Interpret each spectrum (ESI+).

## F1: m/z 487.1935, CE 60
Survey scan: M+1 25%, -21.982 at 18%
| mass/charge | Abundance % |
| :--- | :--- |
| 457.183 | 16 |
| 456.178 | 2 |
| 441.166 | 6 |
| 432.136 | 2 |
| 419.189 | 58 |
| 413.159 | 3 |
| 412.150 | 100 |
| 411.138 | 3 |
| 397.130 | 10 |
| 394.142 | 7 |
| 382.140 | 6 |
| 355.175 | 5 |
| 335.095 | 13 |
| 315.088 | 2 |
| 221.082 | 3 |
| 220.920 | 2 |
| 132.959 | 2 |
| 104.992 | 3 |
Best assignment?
Losses from the precursor: CH2O to 457.183. RT 6.1 min.

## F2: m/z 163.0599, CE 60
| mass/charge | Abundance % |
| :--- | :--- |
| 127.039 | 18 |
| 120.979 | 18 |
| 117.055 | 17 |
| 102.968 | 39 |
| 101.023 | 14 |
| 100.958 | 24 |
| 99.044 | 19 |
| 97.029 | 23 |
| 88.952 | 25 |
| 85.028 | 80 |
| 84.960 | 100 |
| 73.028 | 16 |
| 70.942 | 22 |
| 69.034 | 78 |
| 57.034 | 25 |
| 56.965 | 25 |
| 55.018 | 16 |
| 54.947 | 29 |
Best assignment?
The ion is C6H11O5+. Estimated probability 1.00. The spectrum may be mixed. RT 6.6 min.
Peak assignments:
m/z 127.039 C6H7O3+ (loss of 2 H2O)
m/z 117.055 C5H9O3+ (loss of CH2O2)
m/z 101.023 C4H5O3+ (loss of C2H6O2)
m/z 99.044 C5H7O2+ (loss of CH2O2 + H2O)
m/z 97.029 C5H5O2+ (loss of CH6O3)
m/z 85.028 C4H5O2+ (loss of C2H6O3)
m/z 73.028 C3H5O2+ (loss of C3H6O3)
m/z 69.034 C4H5O+ (loss of C2H6O4)
m/z 57.034 C3H5O+
m/z 55.018 C3H3O+

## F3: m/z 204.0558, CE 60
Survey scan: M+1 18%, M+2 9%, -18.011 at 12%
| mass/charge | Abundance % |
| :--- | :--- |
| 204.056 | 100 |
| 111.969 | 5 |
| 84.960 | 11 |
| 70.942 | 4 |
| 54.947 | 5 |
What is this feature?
Ion formula probably C6H12NaO6+. The selected precursor is its M+1 isotope peak. RT 7.1 min.

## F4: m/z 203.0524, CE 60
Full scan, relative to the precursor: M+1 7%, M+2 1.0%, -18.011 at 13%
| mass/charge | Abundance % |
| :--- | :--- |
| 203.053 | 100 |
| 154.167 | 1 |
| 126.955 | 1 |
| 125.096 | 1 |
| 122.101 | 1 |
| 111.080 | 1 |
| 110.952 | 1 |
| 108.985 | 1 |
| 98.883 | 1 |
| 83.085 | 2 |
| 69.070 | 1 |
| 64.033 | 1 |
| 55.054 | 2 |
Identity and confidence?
The ion is C6H12NaO6+. This scan alone may not settle the call. RT 7.5 min.

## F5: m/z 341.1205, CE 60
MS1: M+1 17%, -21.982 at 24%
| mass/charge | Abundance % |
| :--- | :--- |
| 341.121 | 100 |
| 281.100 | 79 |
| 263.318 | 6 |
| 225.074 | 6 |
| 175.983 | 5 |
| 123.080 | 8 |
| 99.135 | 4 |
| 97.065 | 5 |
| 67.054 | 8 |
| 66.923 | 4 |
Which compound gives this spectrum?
Likely Acetyltriethyl citrate, CCOC(=O)CC(CC(=O)OCC)(OC(C)=O)C(=O)OCC (C14H22O8, [M+Na]+). Estimated probability 0.75. RT 7.5 min.
Possible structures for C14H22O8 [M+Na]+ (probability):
75% Acetyltriethyl citrate, CCOC(=O)CC(CC(=O)OCC)(OC(C)=O)C(=O)OCC
25% not listed
Peak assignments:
m/z 341.121 precursor
m/z 281.100 C12H18NaO6+ (loss of C2H4O2)
m/z 225.074 C9H14NaO5+
m/z 123.080 C8H11O+
m/z 97.065 C6H9O+
m/z 67.054 C5H7+

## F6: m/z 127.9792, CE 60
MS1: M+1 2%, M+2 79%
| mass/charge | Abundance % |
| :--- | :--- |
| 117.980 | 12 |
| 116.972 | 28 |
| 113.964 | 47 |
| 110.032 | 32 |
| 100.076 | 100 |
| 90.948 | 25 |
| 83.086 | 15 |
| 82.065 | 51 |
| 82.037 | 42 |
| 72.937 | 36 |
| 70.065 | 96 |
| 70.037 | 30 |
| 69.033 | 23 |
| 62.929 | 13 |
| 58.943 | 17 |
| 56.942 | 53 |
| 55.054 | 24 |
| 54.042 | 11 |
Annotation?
No annotation. RT 8.4 min.

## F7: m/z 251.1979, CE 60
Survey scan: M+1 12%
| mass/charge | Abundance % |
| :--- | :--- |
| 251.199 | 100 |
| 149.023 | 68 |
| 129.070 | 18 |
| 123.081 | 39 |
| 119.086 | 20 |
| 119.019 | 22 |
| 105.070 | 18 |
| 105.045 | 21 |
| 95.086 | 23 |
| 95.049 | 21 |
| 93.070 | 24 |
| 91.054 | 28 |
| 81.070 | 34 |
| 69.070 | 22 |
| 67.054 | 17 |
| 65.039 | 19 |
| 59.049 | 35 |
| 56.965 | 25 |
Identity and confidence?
By mass alone: 69.070 C5H9+, 59.049 C3H7O+. RT 8.7 min.

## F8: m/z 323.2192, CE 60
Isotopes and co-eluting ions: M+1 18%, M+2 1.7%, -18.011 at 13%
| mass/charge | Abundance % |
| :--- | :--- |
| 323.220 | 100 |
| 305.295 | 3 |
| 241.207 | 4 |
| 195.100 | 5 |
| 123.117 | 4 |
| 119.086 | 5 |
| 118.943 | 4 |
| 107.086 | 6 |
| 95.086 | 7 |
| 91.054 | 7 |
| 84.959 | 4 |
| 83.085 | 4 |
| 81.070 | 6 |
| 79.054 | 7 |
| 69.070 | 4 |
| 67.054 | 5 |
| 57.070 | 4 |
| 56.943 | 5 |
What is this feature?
Ion formula probably C17H32NaO4+. This spectrum alone may not be enough to confirm it. Estimated probability 0.79. RT 9.2 min.
Peak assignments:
m/z 323.220 precursor
m/z 195.100 C9H16NaO3+
m/z 123.117 C9H15+
m/z 119.086 C9H11+
m/z 107.086 C8H11+
m/z 95.086 C7H11+
m/z 91.054 C7H7+
m/z 83.085 C6H11+
m/z 81.070 C6H9+
m/z 79.054 C6H7+
m/z 69.070 C5H9+
m/z 67.054 C5H7+
m/z 57.070 C4H9+

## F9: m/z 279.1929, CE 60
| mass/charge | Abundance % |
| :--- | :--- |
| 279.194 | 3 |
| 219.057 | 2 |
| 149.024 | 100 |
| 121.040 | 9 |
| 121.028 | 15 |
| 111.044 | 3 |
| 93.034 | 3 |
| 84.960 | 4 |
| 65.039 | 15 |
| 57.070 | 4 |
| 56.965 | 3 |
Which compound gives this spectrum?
By mass alone: 65.039 C5H5+. Formula candidates: C15H28NaO3+ 0.24. The spectrum may be mixed. RT 9.7 min.

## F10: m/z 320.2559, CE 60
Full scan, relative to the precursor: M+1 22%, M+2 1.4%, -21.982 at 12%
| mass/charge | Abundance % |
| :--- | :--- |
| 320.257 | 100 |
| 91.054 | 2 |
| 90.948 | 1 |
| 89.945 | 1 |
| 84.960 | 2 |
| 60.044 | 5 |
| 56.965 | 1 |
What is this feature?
By mass alone: 91.054 C7H7+, 60.044 C2H6NO+. Commonly read as 91.054 (benzyl or tropylium), though other structures fit. RT 9.7 min.

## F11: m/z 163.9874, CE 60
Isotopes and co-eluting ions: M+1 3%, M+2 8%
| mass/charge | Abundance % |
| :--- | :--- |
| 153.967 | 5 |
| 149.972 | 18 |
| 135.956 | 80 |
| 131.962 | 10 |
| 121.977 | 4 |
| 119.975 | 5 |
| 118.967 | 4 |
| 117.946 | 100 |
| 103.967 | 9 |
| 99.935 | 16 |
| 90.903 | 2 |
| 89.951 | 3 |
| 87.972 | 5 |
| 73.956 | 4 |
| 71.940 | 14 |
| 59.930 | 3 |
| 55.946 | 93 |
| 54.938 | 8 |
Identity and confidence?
Reads as inorganic or metal-containing ion. Estimated probability 0.80. RT 9.8 min.

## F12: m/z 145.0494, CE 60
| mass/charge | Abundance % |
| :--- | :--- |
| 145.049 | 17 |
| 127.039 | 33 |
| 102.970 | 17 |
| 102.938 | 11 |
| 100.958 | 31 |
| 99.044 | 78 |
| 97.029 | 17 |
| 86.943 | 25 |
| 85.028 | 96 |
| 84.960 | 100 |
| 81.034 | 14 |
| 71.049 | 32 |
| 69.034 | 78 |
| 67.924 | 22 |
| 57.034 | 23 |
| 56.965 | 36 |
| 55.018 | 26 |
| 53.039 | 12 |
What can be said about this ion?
The ion is C6H9O4+. Estimated probability 1.00. The spectrum may be mixed. RT 10.2 min.
Peak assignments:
m/z 145.049 precursor
m/z 127.039 C6H7O3+ (loss of H2O)
m/z 99.044 C5H7O2+ (loss of CH2O2)
m/z 97.029 C5H5O2+ (loss of CH4O2)
m/z 85.028 C4H5O2+ (loss of C2H4O2)
m/z 81.034 C5H5O+ (loss of CH2O2 + H2O)
m/z 71.049 C4H7O+ (loss of C2H2O3)
m/z 69.034 C4H5O+ (loss of C2H4O3)
m/z 57.034 C3H5O+ (loss of C3H4O3)
m/z 55.018 C3H3O+ (loss of C3H6O3)
m/z 53.039 C4H5+ (loss of C2H4O4)

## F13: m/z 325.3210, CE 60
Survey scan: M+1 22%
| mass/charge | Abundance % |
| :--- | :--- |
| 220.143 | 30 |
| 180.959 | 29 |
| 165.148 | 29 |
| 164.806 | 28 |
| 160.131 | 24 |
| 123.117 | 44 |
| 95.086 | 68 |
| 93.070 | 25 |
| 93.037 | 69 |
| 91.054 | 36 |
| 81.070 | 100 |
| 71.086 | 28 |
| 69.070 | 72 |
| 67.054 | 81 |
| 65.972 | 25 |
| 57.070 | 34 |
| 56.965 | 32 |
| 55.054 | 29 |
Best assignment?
By mass alone: 123.117 C9H15+, 95.086 C7H11+, 93.070 C7H9+, 91.054 C7H7+, 81.070 C6H9+, 71.086 C5H11+, 69.070 C5H9+, 67.054 C5H7+, 57.070 C4H9+, 55.054 C4H7+. Commonly read as 91.054 (benzyl or tropylium), though other structures fit. RT 10.5 min.

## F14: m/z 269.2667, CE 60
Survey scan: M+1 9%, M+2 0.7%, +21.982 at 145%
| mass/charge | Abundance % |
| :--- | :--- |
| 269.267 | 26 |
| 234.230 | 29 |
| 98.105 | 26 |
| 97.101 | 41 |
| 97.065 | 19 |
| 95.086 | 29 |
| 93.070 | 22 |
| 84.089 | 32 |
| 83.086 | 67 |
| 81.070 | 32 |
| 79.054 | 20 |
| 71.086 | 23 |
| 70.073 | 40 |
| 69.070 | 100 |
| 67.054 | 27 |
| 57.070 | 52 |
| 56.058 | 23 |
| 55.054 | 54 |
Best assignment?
The ion is C17H34NO+. The selected precursor is its M+1 isotope peak. Estimated probability 0.98. RT 10.6 min.

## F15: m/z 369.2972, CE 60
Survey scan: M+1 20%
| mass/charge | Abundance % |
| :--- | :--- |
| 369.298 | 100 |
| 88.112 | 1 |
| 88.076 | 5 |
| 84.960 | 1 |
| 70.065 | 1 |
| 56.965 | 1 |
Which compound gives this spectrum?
By mass alone: 88.112 C5H14N+, 88.076 C4H10NO+, 70.065 C4H8N+. RT 10.7 min.

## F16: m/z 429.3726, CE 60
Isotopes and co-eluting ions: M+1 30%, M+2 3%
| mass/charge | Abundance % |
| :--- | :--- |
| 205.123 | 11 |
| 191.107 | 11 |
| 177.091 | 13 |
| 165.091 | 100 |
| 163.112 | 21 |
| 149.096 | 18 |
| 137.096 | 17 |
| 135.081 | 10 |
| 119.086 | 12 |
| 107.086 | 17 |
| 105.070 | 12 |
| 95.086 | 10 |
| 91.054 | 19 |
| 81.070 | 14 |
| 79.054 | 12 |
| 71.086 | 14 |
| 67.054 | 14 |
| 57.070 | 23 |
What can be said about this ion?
Ion formula probably C29H49O2+. This spectrum alone may not be enough to confirm it. Estimated probability 0.81. RT 11.6 min.
Possible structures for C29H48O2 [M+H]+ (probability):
26% Cc1c(C)c2c(c(C)c1O)C=CC(C)(CCCC(C)CCCC(C)CCCC(C)C)O2
7% CC(=CCC1=C(C)C(=O)C(C)=C(C)C1=O)CCCC(C)CCCC(C)CCCC(C)C
67% not listed
Peak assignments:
m/z 205.123 C13H17O2+
m/z 191.107 C12H15O2+
m/z 177.091 C11H13O2+
m/z 165.091 C10H13O2+
m/z 163.112 C11H15O+
m/z 149.096 C10H13O+
m/z 137.096 C9H13O+
m/z 135.081 C9H11O+
m/z 119.086 C9H11+
m/z 107.086 C8H11+
m/z 105.070 C8H9+
m/z 95.086 C7H11+
m/z 91.054 C7H7+
m/z 81.070 C6H9+
m/z 79.054 C6H7+
m/z 71.086 C5H11+
m/z 67.054 C5H7+
m/z 57.070 C4H9+

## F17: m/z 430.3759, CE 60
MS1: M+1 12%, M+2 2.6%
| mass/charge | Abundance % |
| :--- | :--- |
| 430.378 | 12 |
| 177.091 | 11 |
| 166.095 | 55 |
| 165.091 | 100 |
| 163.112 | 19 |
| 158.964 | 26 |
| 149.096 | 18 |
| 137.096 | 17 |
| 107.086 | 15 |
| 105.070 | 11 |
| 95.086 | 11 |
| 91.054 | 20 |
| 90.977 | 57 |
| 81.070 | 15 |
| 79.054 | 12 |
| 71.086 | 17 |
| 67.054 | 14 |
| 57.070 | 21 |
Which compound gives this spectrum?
The ion is C29H49O2+. Class: Prenol lipids. The selected precursor is its M+1 isotope peak. Estimated probability 0.96. RT 11.6 min.

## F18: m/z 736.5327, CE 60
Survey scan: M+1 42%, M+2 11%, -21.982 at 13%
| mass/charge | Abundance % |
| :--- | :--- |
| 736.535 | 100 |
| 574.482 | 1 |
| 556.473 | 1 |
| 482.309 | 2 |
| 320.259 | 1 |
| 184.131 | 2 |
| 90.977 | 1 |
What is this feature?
A weak lead: HexCer 34:2;O3, C40H75NO9, [M+Na]+. Estimated probability 0.58. RT 11.7 min.
Peak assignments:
m/z 736.535 precursor
m/z 574.482 C34H65NNaO4+
m/z 482.309 C24H45NNaO7+
m/z 320.259 C20H34NO2+
m/z 184.131 C8H19NNaO2+

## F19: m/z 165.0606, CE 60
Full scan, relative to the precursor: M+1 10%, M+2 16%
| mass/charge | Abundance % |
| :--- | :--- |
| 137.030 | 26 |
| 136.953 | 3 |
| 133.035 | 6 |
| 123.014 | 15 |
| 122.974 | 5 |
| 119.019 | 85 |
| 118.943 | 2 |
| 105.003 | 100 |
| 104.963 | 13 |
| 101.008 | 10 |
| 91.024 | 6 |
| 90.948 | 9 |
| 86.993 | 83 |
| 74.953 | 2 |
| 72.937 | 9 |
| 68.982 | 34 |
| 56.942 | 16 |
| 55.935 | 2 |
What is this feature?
Probably not a sample metabolite as such: magnesium adduct ion, MgC4H13O5+. Estimated probability 0.82. RT 11.8 min.

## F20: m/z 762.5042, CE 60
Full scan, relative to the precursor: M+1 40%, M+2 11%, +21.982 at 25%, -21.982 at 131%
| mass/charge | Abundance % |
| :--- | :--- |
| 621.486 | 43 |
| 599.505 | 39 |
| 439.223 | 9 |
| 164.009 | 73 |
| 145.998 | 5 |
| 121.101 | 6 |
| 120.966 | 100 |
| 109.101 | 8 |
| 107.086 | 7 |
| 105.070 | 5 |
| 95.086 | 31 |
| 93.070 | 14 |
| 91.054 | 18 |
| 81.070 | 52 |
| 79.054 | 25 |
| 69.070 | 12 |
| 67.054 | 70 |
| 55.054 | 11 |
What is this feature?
The ion is C41H74NNaO8P+. Class: Glycerophospholipids. Estimated probability 0.92. RT 12.0 min.
Peak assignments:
m/z 621.486 C39H66NaO4+
m/z 599.505 C39H67O4+
m/z 439.223 C21H37NaO6P+
m/z 164.009 C2H8NNaO4P+
m/z 145.998 C2H6NNaO3P+
m/z 121.101 C9H13+
m/z 109.101 C8H13+
m/z 107.086 C8H11+
m/z 105.070 C8H9+
m/z 95.086 C7H11+
m/z 93.070 C7H9+
m/z 91.054 C7H7+
m/z 81.070 C6H9+
m/z 79.054 C6H7+
m/z 69.070 C5H9+
m/z 67.054 C5H7+
m/z 55.054 C4H7+

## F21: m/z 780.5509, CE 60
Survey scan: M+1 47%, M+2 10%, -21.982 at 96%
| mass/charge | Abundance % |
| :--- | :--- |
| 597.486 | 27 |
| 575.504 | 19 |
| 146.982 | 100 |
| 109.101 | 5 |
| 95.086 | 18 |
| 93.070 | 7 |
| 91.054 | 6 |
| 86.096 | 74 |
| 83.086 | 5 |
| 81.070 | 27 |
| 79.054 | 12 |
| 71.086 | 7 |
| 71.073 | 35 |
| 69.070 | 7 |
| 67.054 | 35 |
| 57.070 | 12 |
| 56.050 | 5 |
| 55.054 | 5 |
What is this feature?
C42H80NNaO8P+; most likely C42H80NO8P as [M+Na]+. No structure assigned. Class: Glycerophospholipids. Estimated probability 0.90. RT 12.2 min.
Peak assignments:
m/z 575.504 C37H67O4+
m/z 146.982 C2H5NaO4P+
m/z 109.101 C8H13+
m/z 95.086 C7H11+
m/z 93.070 C7H9+
m/z 91.054 C7H7+
m/z 86.096 C5H12N+
m/z 83.086 C6H11+
m/z 81.070 C6H9+
m/z 79.054 C6H7+
m/z 71.086 C5H11+
m/z 69.070 C5H9+
m/z 67.054 C5H7+
m/z 57.070 C4H9+
m/z 56.050 C3H6N+
m/z 55.054 C4H7+

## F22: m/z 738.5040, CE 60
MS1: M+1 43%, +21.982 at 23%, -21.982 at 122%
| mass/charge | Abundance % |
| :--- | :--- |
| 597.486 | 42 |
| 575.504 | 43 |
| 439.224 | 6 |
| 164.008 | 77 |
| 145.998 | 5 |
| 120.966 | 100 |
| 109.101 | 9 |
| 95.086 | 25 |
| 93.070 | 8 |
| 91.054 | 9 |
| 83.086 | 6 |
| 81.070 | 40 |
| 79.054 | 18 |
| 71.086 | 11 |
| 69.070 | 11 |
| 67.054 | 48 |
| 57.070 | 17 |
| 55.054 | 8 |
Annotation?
The ion is C39H74NNaO8P+. Class: Glycerophospholipids. Estimated probability 0.93. RT 12.2 min.
Peak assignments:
m/z 597.486 C37H66NaO4+
m/z 575.504 C37H67O4+
m/z 164.008 C2H8NNaO4P+
m/z 145.998 C2H6NNaO3P+
m/z 109.101 C8H13+
m/z 95.086 C7H11+
m/z 93.070 C7H9+
m/z 91.054 C7H7+
m/z 83.086 C6H11+
m/z 81.070 C6H9+
m/z 79.054 C6H7+
m/z 71.086 C5H11+
m/z 69.070 C5H9+
m/z 67.054 C5H7+
m/z 57.070 C4H9+
m/z 55.054 C4H7+

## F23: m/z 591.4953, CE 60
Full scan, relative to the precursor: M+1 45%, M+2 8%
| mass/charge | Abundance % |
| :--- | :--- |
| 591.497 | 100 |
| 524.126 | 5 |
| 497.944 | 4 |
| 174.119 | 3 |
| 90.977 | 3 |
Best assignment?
The ion is C35H68NaO5+. This scan alone may not settle the call. RT 12.9 min.

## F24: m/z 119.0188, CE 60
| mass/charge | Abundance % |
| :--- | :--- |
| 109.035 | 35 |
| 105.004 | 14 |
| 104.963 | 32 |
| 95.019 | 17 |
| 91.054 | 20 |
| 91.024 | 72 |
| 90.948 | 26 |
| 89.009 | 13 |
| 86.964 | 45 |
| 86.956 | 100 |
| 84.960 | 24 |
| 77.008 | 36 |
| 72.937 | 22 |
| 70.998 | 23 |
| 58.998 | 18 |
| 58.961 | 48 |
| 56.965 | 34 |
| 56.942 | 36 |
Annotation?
Probably not a sample metabolite as such: magnesium adduct ion, MgC2H7O4+. Estimated probability 0.69. The spectrum may be mixed. RT 13.0 min.

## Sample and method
Species: Cormus domestica
Acquired on: Thermo Q Exactive Orbitrap
Sample: extract: ethanol:water 4:1; time: T1 (harvest ripening stage 1); method: positive mode, data-dependent top5 MS2; material: fruit; chromatography: Reversed phase; ACQUITY UPLC BEH C18 (100 x 2.1mm,1.7um)
Title: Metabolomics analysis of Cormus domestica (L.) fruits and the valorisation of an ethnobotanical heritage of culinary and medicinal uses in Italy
